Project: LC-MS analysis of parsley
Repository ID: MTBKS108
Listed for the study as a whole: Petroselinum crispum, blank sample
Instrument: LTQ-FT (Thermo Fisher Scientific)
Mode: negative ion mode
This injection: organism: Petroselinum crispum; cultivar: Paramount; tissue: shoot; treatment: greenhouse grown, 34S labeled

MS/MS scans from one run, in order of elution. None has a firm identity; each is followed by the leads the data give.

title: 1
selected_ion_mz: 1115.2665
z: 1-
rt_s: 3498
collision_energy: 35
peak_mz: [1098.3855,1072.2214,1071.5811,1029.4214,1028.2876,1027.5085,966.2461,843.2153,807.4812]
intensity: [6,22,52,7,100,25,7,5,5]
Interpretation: Tentative composition C54H51O26-. Another ion of the same compound would help confirm this. Some main peaks are unassigned, so the spectrum may be mixed.

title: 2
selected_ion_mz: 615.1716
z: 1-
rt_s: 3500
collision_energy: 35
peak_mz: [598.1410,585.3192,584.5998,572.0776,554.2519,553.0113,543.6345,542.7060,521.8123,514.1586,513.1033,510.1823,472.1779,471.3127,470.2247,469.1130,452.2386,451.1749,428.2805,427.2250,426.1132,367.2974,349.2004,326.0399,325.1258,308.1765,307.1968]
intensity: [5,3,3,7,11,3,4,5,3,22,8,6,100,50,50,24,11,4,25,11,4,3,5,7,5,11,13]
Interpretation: The ion is C30H31O14-. A better scan would help confirm this. Some main peaks are unassigned, so the spectrum may be mixed.

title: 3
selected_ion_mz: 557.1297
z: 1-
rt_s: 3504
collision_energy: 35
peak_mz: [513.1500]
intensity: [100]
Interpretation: Tentative composition C27H25O13-. A better scan would help confirm this. Some main peaks are unassigned, so the spectrum may be mixed.

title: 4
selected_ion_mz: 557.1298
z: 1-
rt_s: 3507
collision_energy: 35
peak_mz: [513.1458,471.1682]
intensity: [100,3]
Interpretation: Tentative composition C27H25O13-. A better scan would help confirm this.

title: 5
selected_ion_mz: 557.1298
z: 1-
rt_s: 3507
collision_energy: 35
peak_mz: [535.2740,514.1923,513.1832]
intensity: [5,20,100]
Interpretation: Tentative composition C27H25O13-. A better scan would help confirm this. Some main peaks are unassigned, so the spectrum may be mixed.

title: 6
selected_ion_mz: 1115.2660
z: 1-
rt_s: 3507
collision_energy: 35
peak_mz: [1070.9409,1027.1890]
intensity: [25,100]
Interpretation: Tentative composition C54H51O26-. Another ion of the same compound would help confirm this.

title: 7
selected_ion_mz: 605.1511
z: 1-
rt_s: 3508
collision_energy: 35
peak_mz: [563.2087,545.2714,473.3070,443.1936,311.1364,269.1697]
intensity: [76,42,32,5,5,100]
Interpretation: Tentative composition C28H29O15-. A better scan would help confirm this. Some main peaks are unassigned, so the spectrum may be mixed.

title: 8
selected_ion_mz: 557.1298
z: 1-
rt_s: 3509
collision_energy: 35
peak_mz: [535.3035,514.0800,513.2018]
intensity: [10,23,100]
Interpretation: Tentative composition C27H25O13-. A better scan would help confirm this. Some main peaks are unassigned, so the spectrum may be mixed.

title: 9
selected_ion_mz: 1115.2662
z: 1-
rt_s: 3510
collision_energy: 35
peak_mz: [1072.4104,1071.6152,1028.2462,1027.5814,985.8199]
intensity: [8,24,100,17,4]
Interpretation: Tentative composition C54H51O26-. Another ion of the same compound would help confirm this.

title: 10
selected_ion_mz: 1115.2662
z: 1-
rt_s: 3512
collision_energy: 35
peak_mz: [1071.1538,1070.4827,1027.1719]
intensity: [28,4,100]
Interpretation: Tentative composition C54H51O26-. Another ion of the same compound would help confirm this.

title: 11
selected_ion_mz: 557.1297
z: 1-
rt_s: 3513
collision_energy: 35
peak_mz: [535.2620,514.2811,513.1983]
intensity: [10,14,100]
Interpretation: Tentative composition C27H25O13-. A better scan would help confirm this. Some main peaks are unassigned, so the spectrum may be mixed.

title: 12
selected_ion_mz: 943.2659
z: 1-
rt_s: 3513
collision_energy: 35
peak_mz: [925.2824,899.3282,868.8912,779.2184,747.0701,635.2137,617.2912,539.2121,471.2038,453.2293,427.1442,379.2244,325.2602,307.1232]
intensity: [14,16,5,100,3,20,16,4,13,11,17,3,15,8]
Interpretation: Tentative composition C48H47O20-.
Peak formulas, by exact mass: 427.1442: C16H27O13-; 453.2293: C27H33O6-; 471.2038: C26H31O8-; 617.2912: C40H41O6-; 635.2137: C34H35O12-; 779.2184: C39H39O17- (loss of C9H8O3)

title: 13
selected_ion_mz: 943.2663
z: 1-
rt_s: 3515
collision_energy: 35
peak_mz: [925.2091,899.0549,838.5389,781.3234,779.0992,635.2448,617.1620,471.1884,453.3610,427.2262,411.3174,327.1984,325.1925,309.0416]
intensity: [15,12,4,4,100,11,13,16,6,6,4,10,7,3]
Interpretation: Tentative composition C48H47O20-. A better scan would help confirm this. Some main peaks are unassigned, so the spectrum may be mixed.

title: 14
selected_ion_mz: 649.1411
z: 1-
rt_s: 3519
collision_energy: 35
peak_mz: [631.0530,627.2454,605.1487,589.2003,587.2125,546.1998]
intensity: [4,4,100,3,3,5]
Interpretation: Candidate ion formulas, none certain: C29H29O17- 0.47. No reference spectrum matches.

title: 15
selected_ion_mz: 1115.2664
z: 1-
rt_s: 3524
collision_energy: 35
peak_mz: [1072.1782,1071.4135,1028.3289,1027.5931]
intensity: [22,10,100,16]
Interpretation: Tentative composition C54H51O26-. Another ion of the same compound would help confirm this. Some main peaks are unassigned, so the spectrum may be mixed.

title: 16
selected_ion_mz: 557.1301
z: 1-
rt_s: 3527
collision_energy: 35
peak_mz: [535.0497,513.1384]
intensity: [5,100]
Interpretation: Likely formula C27H26O13 ([M-H]-, ion C27H25O13-). A better scan would help confirm this.
Peak formulas, by exact mass: 513.1384: C26H25O11- (loss of CO2)
